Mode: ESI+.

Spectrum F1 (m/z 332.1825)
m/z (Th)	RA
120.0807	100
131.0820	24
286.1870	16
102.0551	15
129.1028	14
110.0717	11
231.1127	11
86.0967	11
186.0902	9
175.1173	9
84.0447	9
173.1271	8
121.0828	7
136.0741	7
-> Losses from the precursor: C8H13NO5 to 129.1028. Fragments with one fitting formula: 102.0551 C4H8NO2+, 86.0967 C5H12N+. Candidate ion formulas, none certain: C14H26N3O6+ 0.10. Observed at 181 s.

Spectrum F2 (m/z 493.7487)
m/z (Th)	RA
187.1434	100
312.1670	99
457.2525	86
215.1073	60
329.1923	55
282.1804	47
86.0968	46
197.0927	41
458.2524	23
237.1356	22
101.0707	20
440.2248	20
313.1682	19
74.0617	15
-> Fragments with one fitting formula: 101.0707 C4H9N2O+, 86.0968 C5H12N+, 74.0617 C3H8NO+. Observed at 187 s.

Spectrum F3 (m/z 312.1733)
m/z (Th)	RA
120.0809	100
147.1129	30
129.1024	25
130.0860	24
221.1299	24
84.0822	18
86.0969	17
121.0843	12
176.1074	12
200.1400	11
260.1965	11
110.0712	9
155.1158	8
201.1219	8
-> Fragments with one fitting formula: 86.0969 C5H12N+, 84.0822 C5H10N+. Candidate ion formulas, none certain: C15H26N3O2S+ 0.12. Observed at 189 s.

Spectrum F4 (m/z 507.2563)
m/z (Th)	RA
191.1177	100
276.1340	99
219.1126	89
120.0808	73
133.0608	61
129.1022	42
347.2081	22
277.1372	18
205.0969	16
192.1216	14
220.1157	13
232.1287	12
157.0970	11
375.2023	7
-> Candidate ion formulas, none certain: C22H39N2O11+ 0.13. Observed at 190 s.

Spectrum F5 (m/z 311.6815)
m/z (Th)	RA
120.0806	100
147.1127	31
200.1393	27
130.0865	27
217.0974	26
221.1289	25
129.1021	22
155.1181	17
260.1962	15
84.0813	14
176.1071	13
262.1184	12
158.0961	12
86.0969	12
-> Fragments with one fitting formula: 86.0969 C5H12N+, 84.0813 C5H10N+. Observed at 190 s.

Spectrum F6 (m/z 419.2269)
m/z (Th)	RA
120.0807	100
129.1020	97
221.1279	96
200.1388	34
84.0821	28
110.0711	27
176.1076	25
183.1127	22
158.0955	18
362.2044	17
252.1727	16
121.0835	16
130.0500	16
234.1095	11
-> Fragments with one fitting formula: 84.0821 C5H10N+. Observed at 190 s.

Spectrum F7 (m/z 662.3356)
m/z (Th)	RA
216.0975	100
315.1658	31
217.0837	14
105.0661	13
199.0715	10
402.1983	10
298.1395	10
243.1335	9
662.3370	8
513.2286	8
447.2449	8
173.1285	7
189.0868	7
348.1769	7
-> Candidate ion formulas, none certain: C29H53NNaO14+ 0.28. Observed at 191 s.

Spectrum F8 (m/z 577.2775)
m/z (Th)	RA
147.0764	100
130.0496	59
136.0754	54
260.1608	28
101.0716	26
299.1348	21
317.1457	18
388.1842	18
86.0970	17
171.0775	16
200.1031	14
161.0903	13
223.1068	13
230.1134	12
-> Fragments with one fitting formula: 161.0903 C6H13N2O3+, 101.0716 C4H9N2O+, 86.0970 C5H12N+. Observed at 191 s.

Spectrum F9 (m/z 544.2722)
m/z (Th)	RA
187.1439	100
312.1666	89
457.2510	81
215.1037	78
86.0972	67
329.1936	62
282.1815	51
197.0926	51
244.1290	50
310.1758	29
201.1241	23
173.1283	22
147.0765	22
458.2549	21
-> Fragments with one fitting formula: 86.0972 C5H12N+. Observed at 192 s.

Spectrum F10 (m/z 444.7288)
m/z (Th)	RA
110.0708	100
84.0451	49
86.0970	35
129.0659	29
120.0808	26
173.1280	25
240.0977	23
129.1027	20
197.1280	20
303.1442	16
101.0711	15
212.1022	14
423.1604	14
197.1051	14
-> Fragments with one fitting formula: 101.0711 C4H9N2O+, 86.0970 C5H12N+, 84.0451 C4H6NO+. Observed at 195 s.

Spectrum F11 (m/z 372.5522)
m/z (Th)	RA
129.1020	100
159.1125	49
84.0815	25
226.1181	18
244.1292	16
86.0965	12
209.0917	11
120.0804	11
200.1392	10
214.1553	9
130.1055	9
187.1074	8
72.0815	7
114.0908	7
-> Fragments with one fitting formula: 86.0965 C5H12N+, 84.0815 C5H10N+, 72.0815 C4H10N+. Observed at 196 s.

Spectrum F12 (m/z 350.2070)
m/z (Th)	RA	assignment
120.0806	100	C8H10N+
129.1015	35	C6H13N2O+
166.0863	18	C9H12NO2+ loss of C9H16N2O2
136.0753	17	C8H10NO+
86.0974	15	C5H12N+
121.0849	15
253.1162	14	C12H17N2O4+ loss of C6H11N
110.0701	14	C5H8N3+
189.0862	9	C7H13N2O4+ loss of C11H15N
233.1630	9	C14H21N2O+ loss of C4H7NO3
159.1122	7	C7H15N2O2+ loss of C11H13NO2
213.1024	7
130.0504	7	C5H8NO3+
103.0565	6
-> Likely formula C18H27N3O4 ([M+H]+, ion C18H28N3O4+). Confidence 0.93. Observed at 197 s.
Structure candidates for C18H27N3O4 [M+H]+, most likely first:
  0.14 Phe-Leu-Ala, CC(C)CC(NC(=O)C(N)Cc1ccccc1)C(=O)NC(C)C(=O)O
  0.07 Phe-Ala-Ile, CCC(C)C(NC(=O)C(C)NC(=O)C(N)Cc1ccccc1)C(=O)O
  0.06 Phe-Ile-Ala, CCC(C)C(NC(=O)C(N)Cc1ccccc1)C(=O)NC(C)C(=O)O
  0.73 none of these

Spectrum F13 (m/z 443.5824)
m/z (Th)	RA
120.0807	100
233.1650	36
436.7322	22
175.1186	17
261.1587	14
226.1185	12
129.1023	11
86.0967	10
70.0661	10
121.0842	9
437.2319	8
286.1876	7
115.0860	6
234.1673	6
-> Fragments with one fitting formula: 115.0860 C5H11N2O+, 86.0967 C5H12N+, 70.0661 C4H8N+. Observed at 200 s.

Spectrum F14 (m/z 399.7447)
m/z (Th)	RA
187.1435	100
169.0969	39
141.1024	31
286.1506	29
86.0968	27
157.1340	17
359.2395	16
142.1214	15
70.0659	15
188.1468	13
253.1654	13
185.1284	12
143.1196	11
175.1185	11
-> Fragments with one fitting formula: 143.1196 C7H15N2O+, 86.0968 C5H12N+, 70.0659 C4H8N+. Observed at 203 s.

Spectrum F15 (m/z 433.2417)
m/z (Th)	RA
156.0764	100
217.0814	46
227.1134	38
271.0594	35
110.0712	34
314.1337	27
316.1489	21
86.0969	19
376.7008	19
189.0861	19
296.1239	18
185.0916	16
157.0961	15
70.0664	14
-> Fragments with one fitting formula: 86.0969 C5H12N+, 70.0664 C4H8N+. Observed at 205 s.

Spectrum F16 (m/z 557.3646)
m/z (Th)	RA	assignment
227.1749	100	C12H23N2O2+
199.1804	86	C11H23N2O+
147.0760	58	C5H11N2O3+
218.1132	55	C8H16N3O4+
86.0970	25	C5H12N+
340.2589	24
228.1780	16
331.1964	16
130.0493	14	C5H8NO3+
200.1832	11
201.0867	10
185.1283	9	C9H17N2O2+
411.2952	7
157.1333	6	C8H17N2O+
-> Tentatively CCC(C)C(N)C(=O)NC(CC(C)C)C(=O)NC(CC(C)C)C(=O)NC(C)C(=O)NC(CCC(N)=O)C(=O)O or a related isomer (C26H48N6O7, [M+H]+). Confidence 0.50. Observed at 207 s.

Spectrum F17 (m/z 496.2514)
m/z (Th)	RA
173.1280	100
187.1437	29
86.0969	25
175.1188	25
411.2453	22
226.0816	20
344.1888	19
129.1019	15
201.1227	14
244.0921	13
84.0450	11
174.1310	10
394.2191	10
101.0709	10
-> Fragments with one fitting formula: 101.0709 C4H9N2O+, 86.0969 C5H12N+, 84.0450 C4H6NO+. Observed at 209 s.

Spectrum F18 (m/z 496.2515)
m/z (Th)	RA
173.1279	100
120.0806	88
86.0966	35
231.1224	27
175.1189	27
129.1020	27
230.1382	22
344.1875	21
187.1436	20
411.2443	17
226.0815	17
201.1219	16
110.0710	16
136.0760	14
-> Fragments with one fitting formula: 86.0966 C5H12N+. Observed at 211 s.

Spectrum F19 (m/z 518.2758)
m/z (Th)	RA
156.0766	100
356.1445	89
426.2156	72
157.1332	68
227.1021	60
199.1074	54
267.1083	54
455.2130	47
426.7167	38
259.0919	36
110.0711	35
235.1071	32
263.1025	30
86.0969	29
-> Fragments with one fitting formula: 86.0969 C5H12N+. Observed at 212 s.

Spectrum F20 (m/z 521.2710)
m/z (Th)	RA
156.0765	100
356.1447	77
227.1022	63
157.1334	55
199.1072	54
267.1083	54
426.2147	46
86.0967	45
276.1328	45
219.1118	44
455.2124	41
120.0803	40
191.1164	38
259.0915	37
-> Fragments with one fitting formula: 86.0967 C5H12N+. Observed at 215 s.

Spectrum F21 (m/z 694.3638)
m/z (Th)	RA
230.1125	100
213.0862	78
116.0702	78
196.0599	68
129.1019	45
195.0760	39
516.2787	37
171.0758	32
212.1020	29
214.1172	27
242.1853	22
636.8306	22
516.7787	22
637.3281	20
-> Fragments with one fitting formula: 116.0702 C5H10NO2+. Observed at 216 s.

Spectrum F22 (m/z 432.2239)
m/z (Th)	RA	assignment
188.0701	100	C11H10NO2+
173.1277	80	C8H17N2O2+
129.1014	71	C6H13N2O+
86.0968	71	C5H12N+
199.1794	58	C11H23N2O+
205.0959	43
187.1442	42	C9H19N2O2+
120.0812	35	C8H10N+
157.0961	29	C7H13N2O2+
233.1482	27	C10H21N2O4+ loss of C11H9N3O
132.1021	25	C6H14NO2+
227.1748	25	C12H23N2O2+
201.1224	24	C9H17N2O3+
276.1332	20
-> Likely formula C21H29N5O5 ([M+H]+, ion C21H30N5O5+). Class: Polypeptides. A better scan would help confirm this. Confidence 0.93. Observed at 219 s.
Structure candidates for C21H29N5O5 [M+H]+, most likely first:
  0.19 CC(NC(=O)C(NC(=O)CN)C(C)C)C(=O)NC(Cc1c[nH]c2ccccc12)C(=O)O (in silico)
  0.81 none of these

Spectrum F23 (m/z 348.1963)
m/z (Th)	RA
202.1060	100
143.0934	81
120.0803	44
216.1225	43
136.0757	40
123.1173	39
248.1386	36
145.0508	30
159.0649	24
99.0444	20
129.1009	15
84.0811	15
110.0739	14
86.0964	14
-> Fragments with one fitting formula: 86.0964 C5H12N+, 84.0811 C5H10N+. Candidate ion formulas, none certain: C15H30N3O4S+ 0.09. Observed at 220 s.

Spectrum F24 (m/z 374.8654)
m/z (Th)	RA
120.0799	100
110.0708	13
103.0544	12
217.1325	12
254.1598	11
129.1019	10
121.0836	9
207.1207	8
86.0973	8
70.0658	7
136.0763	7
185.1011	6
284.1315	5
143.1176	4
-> Fragments with one fitting formula: 86.0973 C5H12N+, 70.0658 C4H8N+. Observed at 224 s.

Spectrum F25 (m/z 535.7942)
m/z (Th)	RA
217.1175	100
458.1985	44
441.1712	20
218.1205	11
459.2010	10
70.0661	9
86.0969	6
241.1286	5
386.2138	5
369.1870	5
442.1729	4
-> Fragments with one fitting formula: 86.0969 C5H12N+, 70.0661 C4H8N+. Observed at 229 s.

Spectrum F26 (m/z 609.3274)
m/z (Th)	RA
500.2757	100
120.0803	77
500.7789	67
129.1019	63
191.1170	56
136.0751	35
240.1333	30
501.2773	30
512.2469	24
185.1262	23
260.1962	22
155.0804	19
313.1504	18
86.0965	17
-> Fragments with one fitting formula: 86.0965 C5H12N+. Observed at 230 s.

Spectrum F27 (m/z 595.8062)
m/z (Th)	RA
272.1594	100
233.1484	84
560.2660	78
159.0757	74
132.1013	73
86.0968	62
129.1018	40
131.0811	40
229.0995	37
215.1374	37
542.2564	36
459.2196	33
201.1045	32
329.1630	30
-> Fragments with one fitting formula: 86.0968 C5H12N+. Observed at 232 s.

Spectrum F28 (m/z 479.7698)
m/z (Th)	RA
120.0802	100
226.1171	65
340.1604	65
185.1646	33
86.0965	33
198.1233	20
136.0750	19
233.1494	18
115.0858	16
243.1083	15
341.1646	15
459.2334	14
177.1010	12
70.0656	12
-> Fragments with one fitting formula: 115.0858 C5H11N2O+, 86.0965 C5H12N+, 70.0656 C4H8N+. Observed at 238 s.

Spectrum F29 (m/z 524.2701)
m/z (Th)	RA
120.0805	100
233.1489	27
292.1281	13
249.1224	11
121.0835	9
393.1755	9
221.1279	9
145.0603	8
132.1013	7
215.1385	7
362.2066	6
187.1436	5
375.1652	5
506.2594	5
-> No annotation. Observed at 239 s.

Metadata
Source given for the study: food metagenome
MS platform: maXis
Method: dilution 1x
Material: soylent
Study: GFOP - subsets - Qemistree
Tags: food, global foodomics
